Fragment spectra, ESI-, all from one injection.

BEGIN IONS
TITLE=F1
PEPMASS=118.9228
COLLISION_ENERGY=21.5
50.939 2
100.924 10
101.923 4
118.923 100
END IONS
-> Reads as inorganic or metal-containing ion. A better scan would help confirm this. The spectrum may be mixed. Observed at 13.3 min.

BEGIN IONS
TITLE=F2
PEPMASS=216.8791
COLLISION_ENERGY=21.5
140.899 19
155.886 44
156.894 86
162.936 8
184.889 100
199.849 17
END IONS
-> Reads as inorganic or metal-containing ion. Observed at 13.3 min.

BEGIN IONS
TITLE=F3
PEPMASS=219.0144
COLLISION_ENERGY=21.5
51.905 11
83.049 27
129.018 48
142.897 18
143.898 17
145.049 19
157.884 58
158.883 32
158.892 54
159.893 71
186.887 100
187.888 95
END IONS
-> Reads as inorganic or metal-containing ion. The spectrum may be mixed. Observed at 13.3 min.

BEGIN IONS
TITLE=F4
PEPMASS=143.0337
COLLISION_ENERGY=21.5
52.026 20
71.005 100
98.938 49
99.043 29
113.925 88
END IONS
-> Reads as inorganic or metal-containing ion. A better scan would help confirm this. The spectrum may be mixed. Observed at 13.3 min.

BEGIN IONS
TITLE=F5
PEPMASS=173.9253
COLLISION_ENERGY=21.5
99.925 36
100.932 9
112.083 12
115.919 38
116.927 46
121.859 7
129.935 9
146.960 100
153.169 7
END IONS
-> Reads as inorganic or metal-containing ion. Observed at 13.3 min.

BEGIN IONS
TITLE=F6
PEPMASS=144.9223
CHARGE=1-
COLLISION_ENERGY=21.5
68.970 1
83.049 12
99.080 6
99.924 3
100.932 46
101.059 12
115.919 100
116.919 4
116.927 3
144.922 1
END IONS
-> Reads as inorganic or metal-containing ion. Observed at 13.3 min.

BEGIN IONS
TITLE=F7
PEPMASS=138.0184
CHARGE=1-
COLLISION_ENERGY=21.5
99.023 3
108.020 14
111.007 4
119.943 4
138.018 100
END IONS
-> Reads as inorganic or metal-containing ion. A better scan would help confirm this. Observed at 13.3 min.

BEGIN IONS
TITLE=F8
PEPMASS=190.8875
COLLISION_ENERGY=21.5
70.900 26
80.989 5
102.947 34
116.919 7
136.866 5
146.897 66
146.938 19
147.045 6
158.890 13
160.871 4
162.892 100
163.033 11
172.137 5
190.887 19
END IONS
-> Reads as inorganic or metal-containing ion. The spectrum may be mixed. Observed at 13.3 min.

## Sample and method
Organism: Solanum lycopersicum
Acquired on: Thermo Q Exactive Plus Orbitrap
Treatment: hypoxia (48 h waterlogging)
Material: roots
Extract: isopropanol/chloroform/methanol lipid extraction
Strain: Moneymaker
Method: C30 reversed phase, negative mode
Sample: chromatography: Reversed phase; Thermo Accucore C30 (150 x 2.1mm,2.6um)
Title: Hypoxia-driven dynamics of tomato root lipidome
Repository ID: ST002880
